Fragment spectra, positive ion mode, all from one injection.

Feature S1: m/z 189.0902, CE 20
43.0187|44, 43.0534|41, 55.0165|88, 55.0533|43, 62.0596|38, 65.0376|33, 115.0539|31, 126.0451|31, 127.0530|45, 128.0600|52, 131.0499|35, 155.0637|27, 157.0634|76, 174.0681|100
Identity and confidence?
Ion formula probably C12H13O2+. This spectrum alone may not be enough to confirm it. Eluted at 8.6 min.

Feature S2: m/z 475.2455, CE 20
59.0732|4, 60.0803|6 <C3H10N+>, 85.0285|9 <C4H5O2+>, 122.0277|3, 144.1020|7 <C7H14NO2+>, 151.1116|4 <C10H15O+>, 164.0372|5 <C5H10NO3S+>, 169.1227|2, 253.1417|14 <C14H21O4+>, 254.1492|2, 298.1984|5, 299.1823|2 <C20H27S+ (C2H12N2O7 lost)>, 330.6718|2, 475.2453|100 <C22H39N2O7S+ precursor>
What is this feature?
C22H39N2O7S+; most likely C22H38N2O7S as [M+H]+. No structure assigned. This scan alone may not settle the call. Eluted at 8.4 min.
Structure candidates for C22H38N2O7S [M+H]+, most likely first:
CCCCCC=CC(CC(=O)OC(CC(=O)[O-])C[N+](C)(C)C)SCC(NC(C)=O)C(=O)O (in silico) 0.12
something else 0.88

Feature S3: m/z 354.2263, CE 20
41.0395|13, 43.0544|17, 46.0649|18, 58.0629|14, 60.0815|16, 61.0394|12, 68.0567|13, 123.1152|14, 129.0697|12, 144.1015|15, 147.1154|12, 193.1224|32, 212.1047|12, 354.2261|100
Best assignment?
Ion formula probably C19H32NO5+. Eluted at 8.6 min.

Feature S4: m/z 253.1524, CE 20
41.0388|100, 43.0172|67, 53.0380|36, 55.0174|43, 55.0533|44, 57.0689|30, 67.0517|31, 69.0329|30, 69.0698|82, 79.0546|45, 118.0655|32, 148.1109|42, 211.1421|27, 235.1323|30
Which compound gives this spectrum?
Mass differences fit C2H2O to 211.1421. Small ions: 148.1109 C10H14N+, 69.0698 C5H9+, 69.0329 C4H5O+, 55.0174 C3H3O+, 53.0380 C4H5+, 43.0172 C2H3O+, 41.0388 C3H5+. Eluted at 8.7 min.

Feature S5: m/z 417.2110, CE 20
41.0395|12, 43.0188|12, 43.0540|50 <C3H7+>, 45.0335|21 <C2H5O+>, 121.1015|9 <C9H13+>, 125.0972|8, 137.0948|14 <C9H13O+>, 151.0174|8, 205.1580|8 <C14H21O+>, 223.1681|100 <C14H23O2+ (C6H10O7 lost)>, 224.1732|14, 241.1797|20 <C14H25O3+ (C6H8O6 lost)>, 243.1033|9, 381.3104|8
What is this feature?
Ion formula probably C20H33O9+. This scan alone may not settle the call. Eluted at 8.4 min.

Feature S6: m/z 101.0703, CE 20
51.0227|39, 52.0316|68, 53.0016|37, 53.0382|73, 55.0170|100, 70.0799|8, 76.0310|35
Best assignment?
Ion formula probably C4H9N2O+. Eluted at 8.6 min.

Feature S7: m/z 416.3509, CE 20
41.0388|11 <C3H5+>, 43.0541|30 <C3H7+>, 57.0341|7 <C3H5O+>, 71.0501|9, 137.0966|8, 145.1012|5 <C11H13+>, 177.1628|5 <C13H21+>, 197.1313|5 <C15H17+>, 205.1574|10 <C14H21O+>, 223.1690|56 <C14H23O2+ (C13H23N lost)>, 224.1688|5, 241.1816|8 <C17H23N+•>, 254.1748|6, 416.3505|100 <C27H46NO2+ precursor>
Identity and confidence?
Ion formula probably C27H46NO2+. Eluted at 8.4 min.

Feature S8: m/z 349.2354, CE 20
43.0174|49 <C2H3O+>, 55.0546|45 <C4H7+>, 95.0855|22 <C7H11+>, 135.1153|24 <C10H15+>, 145.0642|18 <C10H9O+>, 156.1467|17, 253.1949|15 <C19H25+ (C2H8O4 lost)>, 255.1765|19, 267.2136|21, 271.2052|53 <C19H27O+ (C2H6O3 lost)>, 272.2078|30, 295.2029|20, 331.2252|100 <C21H31O3+ (H2O lost)>, 332.2283|17
Annotation?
[M+H]+ of C21H32O4; best candidate, uncertain: Alfadolone, CC12CC(=O)C3C(CCC4CC(O)CCC43C)C1CCC2C(=O)CO. Eluted at 8.5 min.
Structure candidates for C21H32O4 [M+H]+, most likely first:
Alfadolone, CC12CC(=O)C3C(CCC4CC(O)CCC43C)C1CCC2C(=O)CO 0.56
CC(=O)C1(O)CCC2C3CCC4CC(O)CCC4(C)C3C(=O)CC21C 0.20
5beta-dihydrocorticosterone, CC12CC(O)C3C(CCC4CC(=O)CCC43C)C1CCC2C(=O)CO 0.05
something else 0.19

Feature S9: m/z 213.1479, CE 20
41.0375|66 <C3H5+ (C9H16O3 lost)>, 43.0541|100 <C3H7+ (C9H14O3 lost)>, 45.0334|34 <C2H5O+ (C10H16O2 lost)>, 53.0416|36, 55.0191|32, 55.0576|32, 65.0385|25 <C5H5+ (C7H16O3 lost)>, 67.0541|83 <C5H7+ (C7H14O3 lost)>, 72.0817|32, 81.0693|24 <C6H9+ (C6H12O3 lost)>, 107.0483|26 <C7H7O+ (C5H14O2 lost)>, 115.0518|41, 153.0695|33, 171.0789|23
What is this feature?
Ion formula probably C12H21O3+. Eluted at 8.3 min.

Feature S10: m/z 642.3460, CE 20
159.1159|14 <C12H15+>, 213.1630|16 <C16H21+>, 227.1439|15, 227.1790|18 <C17H23+>, 319.2408|20 <C24H31+>, 337.2527|35, 412.2828|100 <C26H38NO3+>, 413.2885|33, 430.2946|58 <C26H40NO4+>, 431.2971|21, 448.3040|38 <C26H42NO5+ (C6H10O7 lost)>, 449.3100|16, 466.3177|21, 467.3146|18 <C30H43O4+ (C2H9NO8 lost)>
Best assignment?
Tentatively CC(CCC(=O)NCC(=O)O)C1CCC2C3C(O)CC4CC(OC5OC(C(=O)O)C(O)C(O)C5O)CCC4(C)C3CC(O)C12C or a related isomer (C32H51NO12, [M+H]+). Eluted at 8.3 min.
Structure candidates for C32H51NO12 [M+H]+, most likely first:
CC(CCC(=O)NCC(=O)O)C1CCC2C3C(O)CC4CC(OC5OC(C(=O)O)C(O)C(O)C5O)CCC4(C)C3CC(O)C12C 0.34
CC(CCC(=O)NCC(=O)O)C1CCC2C3CCC4CC(OC5OC(C(=O)O)C(O)C(O)C5O)CC(O)C4(C)C3CC(O)C12C 0.08
something else 0.58

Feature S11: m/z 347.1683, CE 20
53.0389|22 <C4H5+>, 55.0547|36 <C4H7+>, 57.0333|45 <C3H5O+>, 60.0813|20, 67.0546|29 <C5H7+>, 93.0695|20 <C7H9+>, 95.0847|21 <C7H11+>, 107.0849|55 <C8H11+>, 123.0072|22, 135.1165|98 <C10H15+>, 141.0194|30, 145.0662|20, 153.1277|100 <C10H17O+ (C6H10O7 lost)>, 331.2283|26
What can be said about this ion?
C16H27O8+; most likely C16H26O8 as [M+H]+. No structure assigned. Eluted at 8.5 min.

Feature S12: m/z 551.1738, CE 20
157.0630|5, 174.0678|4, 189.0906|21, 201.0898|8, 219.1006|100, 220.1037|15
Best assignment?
Unknown. Eluted at 8.5 min.

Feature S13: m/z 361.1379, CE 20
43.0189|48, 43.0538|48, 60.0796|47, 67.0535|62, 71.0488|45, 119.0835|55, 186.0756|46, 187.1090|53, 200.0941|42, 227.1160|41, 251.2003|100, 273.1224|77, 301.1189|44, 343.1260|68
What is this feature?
Small ions: 71.0488 C4H7O+, 67.0535 C5H7+, 43.0538 C3H7+. Eluted at 8.4 min.

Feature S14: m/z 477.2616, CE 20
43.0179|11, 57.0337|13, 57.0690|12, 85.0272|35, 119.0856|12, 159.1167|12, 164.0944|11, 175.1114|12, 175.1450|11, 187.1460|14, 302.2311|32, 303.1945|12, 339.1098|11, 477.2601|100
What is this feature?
Small ions: 159.1167 C12H15+, 119.0856 C9H11+, 57.0690 C4H9+, 57.0337 C3H5O+, 43.0179 C2H3O+. Eluted at 8.3 min.

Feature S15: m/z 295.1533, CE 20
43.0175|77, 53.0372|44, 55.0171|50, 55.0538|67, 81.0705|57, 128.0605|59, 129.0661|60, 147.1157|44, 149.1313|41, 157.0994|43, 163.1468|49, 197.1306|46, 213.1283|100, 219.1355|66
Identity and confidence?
Small ions: 149.1313 C11H17+, 147.1157 C11H15+, 55.0538 C4H7+, 55.0171 C3H3O+, 43.0175 C2H3O+. The spectrum may be mixed. Eluted at 8.7 min.

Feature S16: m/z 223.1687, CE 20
41.0378|68 <C3H5+ (C11H18O2 lost)>, 42.0449|16, 43.0177|19 <C2H3O+ (C12H20O lost)>, 43.0540|100 <C3H7+ (C11H16O2 lost)>, 53.0371|16, 55.0532|26 <C4H7+ (C10H16O2 lost)>, 57.0700|19 <C4H9+ (C10H14O2 lost)>, 65.0374|14 <C5H5+ (C9H18O2 lost)>, 71.0483|32 <C4H7O+ (C10H16O lost)>, 79.0533|16 <C6H7+ (C8H16O2 lost)>, 84.0779|14, 137.0951|17 <C9H13O+ (C5H10O lost)>, 204.0642|14, 205.1570|16 <C14H21O+ (H2O lost)>
Annotation?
Ion formula probably C14H23O2+. Eluted at 8.4 min.

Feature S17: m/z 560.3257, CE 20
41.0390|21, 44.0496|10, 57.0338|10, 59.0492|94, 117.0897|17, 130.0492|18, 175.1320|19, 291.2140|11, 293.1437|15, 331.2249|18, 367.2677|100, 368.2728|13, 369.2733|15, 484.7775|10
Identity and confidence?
Small ions: 130.0492 C5H8NO3+, 59.0492 C3H7O+, 57.0338 C3H5O+, 44.0496 C2H6N+, 41.0390 C3H5+. Eluted at 8.6 min.

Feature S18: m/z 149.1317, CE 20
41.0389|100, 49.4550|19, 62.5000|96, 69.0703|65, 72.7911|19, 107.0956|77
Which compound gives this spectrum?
Ion formula probably C11H17+. Much of the strong signal is not assigned to this ion. Eluted at 8.3 min.

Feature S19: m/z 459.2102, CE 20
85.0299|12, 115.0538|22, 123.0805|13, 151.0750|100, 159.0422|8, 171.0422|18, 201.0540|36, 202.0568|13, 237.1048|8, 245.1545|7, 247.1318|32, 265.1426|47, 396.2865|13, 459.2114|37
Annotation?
Small ions: 151.0750 C9H11O2+, 123.0805 C8H11O+, 115.0538 C9H7+. Eluted at 8.6 min.

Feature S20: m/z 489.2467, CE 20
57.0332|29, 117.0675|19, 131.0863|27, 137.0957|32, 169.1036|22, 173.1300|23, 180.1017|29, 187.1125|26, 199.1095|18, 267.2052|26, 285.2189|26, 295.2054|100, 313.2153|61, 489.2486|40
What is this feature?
Ion formula probably C27H37O8+. Another ion of the same compound would help confirm this. Eluted at 8.7 min.

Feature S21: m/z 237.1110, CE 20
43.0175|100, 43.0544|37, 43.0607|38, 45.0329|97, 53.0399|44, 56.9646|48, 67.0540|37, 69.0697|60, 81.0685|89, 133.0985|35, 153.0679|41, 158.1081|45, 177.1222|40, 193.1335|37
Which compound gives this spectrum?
Ion formula probably C13H17O4+. Eluted at 8.5 min.

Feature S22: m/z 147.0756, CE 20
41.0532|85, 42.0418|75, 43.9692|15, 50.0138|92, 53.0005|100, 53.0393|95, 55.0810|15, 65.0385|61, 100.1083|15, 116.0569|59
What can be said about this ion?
Ion formula C5H11N2O3+; adduct and structure open. Another ion of the same compound would help confirm this. Eluted at 8.5 min.

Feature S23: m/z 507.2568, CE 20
43.0184|20 <C2H3O+>, 131.0858|19 <C10H11+>, 133.1006|24 <C10H13+>, 147.1165|18 <C11H15+>, 149.0962|17 <C10H13O+>, 157.0999|29 <C12H13+>, 253.1939|59 <C19H25+>, 295.2052|90 <C21H27O+>, 296.2062|22, 313.2152|100 <C21H29O2+ (C6H10O7 lost)>, 331.2270|43, 459.2375|27 <C26H35O7+ (CH4O2 lost)>, 471.2387|31, 489.2430|18
Which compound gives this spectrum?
Ion formula probably C27H39O9+. Eluted at 8.7 min.

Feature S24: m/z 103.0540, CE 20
41.0381|7, 50.0150|45 <C4H2+•>, 51.0228|48 <C4H3+ (C4H4 lost)>, 53.0384|100 <C4H5+ (C4H2 lost)>, 54.0414|10, 55.0180|6, 77.0397|7, 103.0517|5
Annotation?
Ion formula probably C8H7+. Eluted at 8.6 min.

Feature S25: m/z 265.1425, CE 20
41.0382|11 <C3H5+>, 43.0177|11 <C2H3O+>, 43.0544|10 <C3H7+>, 51.0228|6 <C4H3+>, 53.0384|11 <C4H5+>, 55.0537|8 <C4H7+>, 67.0543|17 <C5H7+ (C10H14O4 lost)>, 71.0854|12 <C5H11+ (C10H10O4 lost)>, 77.0378|11 <C6H5+ (C9H16O4 lost)>, 81.0695|9 <C6H9+ (C9H12O4 lost)>, 95.0849|8 <C7H11+ (C8H10O4 lost)>, 108.0554|8, 151.0750|100 <C9H11O2+ (C6H10O2 lost)>, 152.0777|7
Which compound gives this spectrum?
Likely Gamma-CEHC, Cc1c(O)cc2c(c1C)OC(C)(CCC(=O)O)CC2 or a close isomer (C15H20O4, [M+H]+). Eluted at 8.6 min.
Structure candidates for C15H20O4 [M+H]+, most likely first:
Gamma-CEHC, Cc1c(O)cc2c(c1C)OC(C)(CCC(=O)O)CC2 0.50
Cc1cc(O)c(C)c2c1OC(C)(CCC(=O)O)CC2 0.15
Cc1cc2c(c(C)c1O)CC(CC(=O)O)C(C)(C)O2 0.08
Cc1c(O)cc(CCC2(C)CCC(=O)O2)c(O)c1C 0.06
Cc1cc2c(c(C)c1O)CCC(C)(CCC(=O)O)O2 0.06
something else 0.15

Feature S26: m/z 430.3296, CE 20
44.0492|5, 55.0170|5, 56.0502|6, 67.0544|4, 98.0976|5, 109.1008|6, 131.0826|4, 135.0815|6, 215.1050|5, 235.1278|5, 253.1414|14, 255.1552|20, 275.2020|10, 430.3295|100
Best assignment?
Small ions: 109.1008 C8H13+, 67.0544 C5H7+, 55.0170 C3H3O+, 44.0492 C2H6N+. Eluted at 8.5 min.

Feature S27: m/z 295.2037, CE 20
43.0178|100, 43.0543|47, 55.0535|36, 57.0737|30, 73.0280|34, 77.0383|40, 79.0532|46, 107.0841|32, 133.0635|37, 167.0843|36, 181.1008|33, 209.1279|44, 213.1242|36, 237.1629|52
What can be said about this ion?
Ion formula probably C21H27O+. May be an in-source fragment. Eluted at 8.7 min.

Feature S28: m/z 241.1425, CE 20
41.0385|46 <C3H5+>, 43.0177|24 <C2H3O+ (C11H18O3 lost)>, 43.0238|11, 43.0540|100 <C3H7+ (C10H14O4 lost)>, 43.9902|11, 51.0237|10 <C4H3+ (C9H18O4 lost)>, 53.0380|12 <C4H5+ (C9H16O4 lost)>, 57.0344|16, 67.0828|12, 69.0691|16 <C5H9+ (C8H12O4 lost)>, 71.0494|49 <C4H7O+ (C9H14O3 lost)>, 107.0847|31 <C8H11+ (C5H10O4 lost)>, 172.0736|11, 174.0665|11
Annotation?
Ion formula probably C13H21O4+. May be an in-source fragment. Eluted at 8.4 min.

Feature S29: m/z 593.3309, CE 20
121.0641|5 <C8H9O+>, 235.0959|4, 285.1593|13 <C17H21N2O2+>, 343.1635|82 <C19H23N2O4+>, 344.1711|100 <C19H24N2O4+•>, 345.1768|29, 346.1817|7, 468.2449|7, 469.2552|5, 470.2619|11 <C26H36N3O5+ (C7H9NO lost)>, 591.3167|10, 593.3320|95 <C33H45N4O6+ precursor>
Which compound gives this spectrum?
C33H45N4O6+; most likely C33H44N4O6 as [M+H]+. No structure assigned. Likely class: Tetrapyrroles and derivatives. Eluted at 8.4 min.
Structure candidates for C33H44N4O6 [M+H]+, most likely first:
CCC1=C(C)C(=O)NC1CC1=NC(=Cc2[nH]c(CC3NC(=O)C(CC)C3C)c(C)c2CCC(=O)O)C(CCC(=O)O)=C1C (in silico) 0.12
CCC=C(C)C(Cc1[nH]c(C=C2N=C(CC3NC(=O)C(C)=C3CC)C(C)=C2CCC(=O)O)c(CCC(=O)O)c1C)NC=O 0.04
something else 0.84

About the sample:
Sample origin: Homo sapiens
MS platform: Bruker TIMS tof MS
Study design: Evaluates filter aided sample preparation (FASP) as a way to isolate both protein and metabolite fractions from one urine sample. Metabolite profiles of FASP filtrate and FASP residue (concentrate) are compared with untreated raw urine by LC-MS.
Run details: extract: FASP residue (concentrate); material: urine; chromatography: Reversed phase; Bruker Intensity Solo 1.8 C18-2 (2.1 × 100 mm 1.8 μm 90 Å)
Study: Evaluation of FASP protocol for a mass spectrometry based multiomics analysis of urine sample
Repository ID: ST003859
